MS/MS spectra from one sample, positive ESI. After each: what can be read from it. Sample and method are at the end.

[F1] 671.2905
147.0439: 181 <C9H7O2+>
163.0395: 83 <C9H7O3+>
285.1840: 69
293.1531: 286 <C20H21O2+>
311.1646: 253 <C20H23O3+>
329.1750: 999 <C20H25O4+>
330.1797: 261
347.1862: 125 <C20H27O5+>
668.2374: 53
669.2292: 62
-> C32H47O15+; most likely C32H46O15 as [M+H]+. No structure assigned. Confidence 0.89. RT 222 s.

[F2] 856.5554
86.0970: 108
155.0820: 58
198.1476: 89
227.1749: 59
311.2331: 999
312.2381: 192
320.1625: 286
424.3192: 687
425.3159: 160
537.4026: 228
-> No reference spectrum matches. No confident formula. By mass alone: 155.0820 C7H11N2O2+, 86.0970 C5H12N+. RT 395 s.

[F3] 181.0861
83.0503: 194
91.0552: 59 <C7H7+>
111.0444: 639 <C6H7O2+>
112.0472: 50
135.0445: 53 <C8H7O2+>
139.0385: 999 <C7H7O3+>
139.0771: 155
140.0427: 60
163.0734: 42
181.0855: 478 <C10H13O3+ precursor>
-> Tentative composition C10H13O3+. This spectrum alone may not be enough to confirm it. Confidence 0.53. RT 230 s.

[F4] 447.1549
81.0340: 203 <C5H5O+>
130.0640: 524
135.0439: 203 <C8H7O2+>
163.0390: 999 <C9H7O3+>
196.0750: 219 <C13H10NO+>
222.0874: 131
268.0985: 267
349.1742: 190
359.1369: 303
360.1469: 158 <C22H20N2O3+•>
-> C25H23N2O6+; most likely C25H22N2O6 as [M+H]+. No structure assigned. Class: Carboxylic acids and derivatives. Confidence 0.85. RT 305 s.
Candidates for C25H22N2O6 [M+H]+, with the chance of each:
  O=C(O)C(Cc1c[nH]c2ccccc12)N(Cc1ccco1)C(=O)C=Cc1ccc(O)c(O)c1 (in silico) (0.19)
  other (0.81)

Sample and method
Source given for the study: food metagenome
Mass spectrometer: maXis
Preparation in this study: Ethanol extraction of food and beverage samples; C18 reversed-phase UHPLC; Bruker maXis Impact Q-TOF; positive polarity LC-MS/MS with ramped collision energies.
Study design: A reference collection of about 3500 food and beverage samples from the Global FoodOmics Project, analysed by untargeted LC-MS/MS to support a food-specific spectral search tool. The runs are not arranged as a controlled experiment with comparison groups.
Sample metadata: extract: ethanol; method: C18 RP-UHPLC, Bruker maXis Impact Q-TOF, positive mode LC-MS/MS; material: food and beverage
Study: Global Foodomics dataset 3500
Keywords: food
